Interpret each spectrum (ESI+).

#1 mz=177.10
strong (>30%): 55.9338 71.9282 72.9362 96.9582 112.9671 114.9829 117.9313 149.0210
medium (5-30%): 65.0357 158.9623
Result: Likely inorganic or metal-containing ion. Confidence 0.80. tR 162 s.

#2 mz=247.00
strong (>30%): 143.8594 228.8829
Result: Likely inorganic or metal-containing ion. A better scan would help confirm this. Confidence 0.78. tR 163 s.

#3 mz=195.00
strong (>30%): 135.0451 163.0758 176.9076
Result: Likely inorganic or metal-containing ion. A better scan would help confirm this. Confidence 0.78. The spectrum may be mixed. tR 165 s.

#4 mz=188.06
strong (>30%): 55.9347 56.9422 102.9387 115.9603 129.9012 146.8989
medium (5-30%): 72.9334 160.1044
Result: Likely inorganic or metal-containing ion. A better scan would help confirm this. Confidence 0.78. tR 164 s.

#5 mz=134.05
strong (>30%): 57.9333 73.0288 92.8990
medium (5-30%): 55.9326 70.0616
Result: Likely inorganic or metal-containing ion. A better scan would help confirm this. Confidence 0.78. tR 164 s.

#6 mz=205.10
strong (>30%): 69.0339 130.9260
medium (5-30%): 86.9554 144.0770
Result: Likely inorganic or metal-containing ion. A better scan would help confirm this. Confidence 0.78. tR 162 s.

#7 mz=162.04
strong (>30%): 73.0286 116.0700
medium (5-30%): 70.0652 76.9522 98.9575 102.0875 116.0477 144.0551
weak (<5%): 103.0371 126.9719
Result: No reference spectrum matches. No formula scored well. Small ions: 73.0286 C3H5O2+. tR 163 s.

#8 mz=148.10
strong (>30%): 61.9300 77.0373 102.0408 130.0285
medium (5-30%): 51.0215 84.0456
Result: Likely inorganic or metal-containing ion. A better scan would help confirm this. Confidence 0.78. tR 164 s.

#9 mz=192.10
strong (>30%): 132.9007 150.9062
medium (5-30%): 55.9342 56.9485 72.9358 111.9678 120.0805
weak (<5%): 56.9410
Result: Likely inorganic or metal-containing ion. Confidence 0.80. tR 162 s.

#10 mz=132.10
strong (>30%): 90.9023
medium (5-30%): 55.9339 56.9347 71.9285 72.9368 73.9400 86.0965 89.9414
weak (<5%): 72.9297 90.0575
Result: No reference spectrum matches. No formula scored well. Small ions: 86.0965 C5H12N+. Commonly read as 86.0965 (leucine or isoleucine immonium), though other structures fit. The spectrum may be mixed. tR 164 s.

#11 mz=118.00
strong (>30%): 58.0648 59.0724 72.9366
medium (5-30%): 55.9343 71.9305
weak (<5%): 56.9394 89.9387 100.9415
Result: Likely inorganic or metal-containing ion. Confidence 0.80. tR 162 s.

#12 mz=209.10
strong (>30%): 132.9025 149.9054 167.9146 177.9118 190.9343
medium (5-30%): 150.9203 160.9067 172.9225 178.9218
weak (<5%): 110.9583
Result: Likely inorganic or metal-containing ion. Confidence 0.80. tR 165 s.

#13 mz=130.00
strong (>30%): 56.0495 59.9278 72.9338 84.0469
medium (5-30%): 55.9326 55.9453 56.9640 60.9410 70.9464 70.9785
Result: Likely inorganic or metal-containing ion. Confidence 0.80. tR 165 s.

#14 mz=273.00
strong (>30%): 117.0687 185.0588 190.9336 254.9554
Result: Likely inorganic or metal-containing ion. A better scan would help confirm this. Confidence 0.78. tR 163 s.

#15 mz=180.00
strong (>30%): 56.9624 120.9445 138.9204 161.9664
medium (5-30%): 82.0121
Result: Likely inorganic or metal-containing ion. A better scan would help confirm this. Confidence 0.78. tR 165 s.

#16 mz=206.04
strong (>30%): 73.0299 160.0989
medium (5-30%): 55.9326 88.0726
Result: Likely inorganic or metal-containing ion. A better scan would help confirm this. Confidence 0.78. tR 164 s.

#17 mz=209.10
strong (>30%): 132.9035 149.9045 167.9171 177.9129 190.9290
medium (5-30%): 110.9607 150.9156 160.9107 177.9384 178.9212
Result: Likely inorganic or metal-containing ion. Confidence 0.80. tR 163 s.

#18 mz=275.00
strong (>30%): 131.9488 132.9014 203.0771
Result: Likely inorganic or metal-containing ion. A better scan would help confirm this. Confidence 0.78. tR 163 s.

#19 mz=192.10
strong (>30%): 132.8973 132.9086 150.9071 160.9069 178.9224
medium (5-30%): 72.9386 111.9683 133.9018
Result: Likely inorganic or metal-containing ion. A better scan would help confirm this. Confidence 0.78. tR 164 s.

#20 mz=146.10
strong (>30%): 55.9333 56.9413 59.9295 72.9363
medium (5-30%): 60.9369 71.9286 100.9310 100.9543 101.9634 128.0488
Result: Likely inorganic or metal-containing ion. Confidence 0.80. tR 164 s.

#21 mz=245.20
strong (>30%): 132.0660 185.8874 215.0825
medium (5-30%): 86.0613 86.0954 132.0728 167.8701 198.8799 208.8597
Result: Likely inorganic or metal-containing ion. A better scan would help confirm this. Confidence 0.78. tR 163 s.

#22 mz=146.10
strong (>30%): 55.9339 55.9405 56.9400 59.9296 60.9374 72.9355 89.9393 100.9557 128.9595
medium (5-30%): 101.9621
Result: Likely inorganic or metal-containing ion. Confidence 0.80. tR 162 s.

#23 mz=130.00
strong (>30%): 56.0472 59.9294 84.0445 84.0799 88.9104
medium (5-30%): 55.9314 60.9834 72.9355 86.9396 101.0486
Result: Likely inorganic or metal-containing ion. A better scan would help confirm this. Confidence 0.78. tR 162 s.

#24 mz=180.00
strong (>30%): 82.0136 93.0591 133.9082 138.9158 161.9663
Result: Likely inorganic or metal-containing ion. A better scan would help confirm this. Confidence 0.78. tR 163 s.

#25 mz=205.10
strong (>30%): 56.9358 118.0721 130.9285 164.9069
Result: Likely inorganic or metal-containing ion. A better scan would help confirm this. Confidence 0.78. tR 165 s.

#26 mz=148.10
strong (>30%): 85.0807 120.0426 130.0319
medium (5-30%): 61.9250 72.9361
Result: Likely inorganic or metal-containing ion. A better scan would help confirm this. Confidence 0.78. tR 161 s.

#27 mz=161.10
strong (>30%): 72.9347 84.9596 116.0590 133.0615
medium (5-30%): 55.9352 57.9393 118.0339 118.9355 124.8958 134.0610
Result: Likely inorganic or metal-containing ion. A better scan would help confirm this. Confidence 0.78. tR 162 s.

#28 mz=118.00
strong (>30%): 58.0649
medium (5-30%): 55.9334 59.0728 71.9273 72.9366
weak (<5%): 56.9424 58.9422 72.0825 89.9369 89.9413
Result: Likely inorganic or metal-containing ion. Confidence 0.80. tR 165 s.

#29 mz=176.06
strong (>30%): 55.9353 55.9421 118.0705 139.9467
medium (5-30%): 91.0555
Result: Likely inorganic or metal-containing ion. A better scan would help confirm this. Confidence 0.78. tR 164 s.

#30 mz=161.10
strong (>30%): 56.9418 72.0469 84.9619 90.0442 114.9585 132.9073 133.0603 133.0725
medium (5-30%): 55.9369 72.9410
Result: Likely inorganic or metal-containing ion. A better scan would help confirm this. Confidence 0.78. tR 165 s.

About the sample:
Organism or sample type: Mus musculus
Acquired on: ABI Sciex 5600 TripleTOF
Preparation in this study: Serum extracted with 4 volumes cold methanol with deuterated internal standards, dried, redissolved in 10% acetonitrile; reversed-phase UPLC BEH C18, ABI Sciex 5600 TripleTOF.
Material: serum
Treatment: none (chow diet)
Genotype: Ahr knockout (Ahr-/-)
Run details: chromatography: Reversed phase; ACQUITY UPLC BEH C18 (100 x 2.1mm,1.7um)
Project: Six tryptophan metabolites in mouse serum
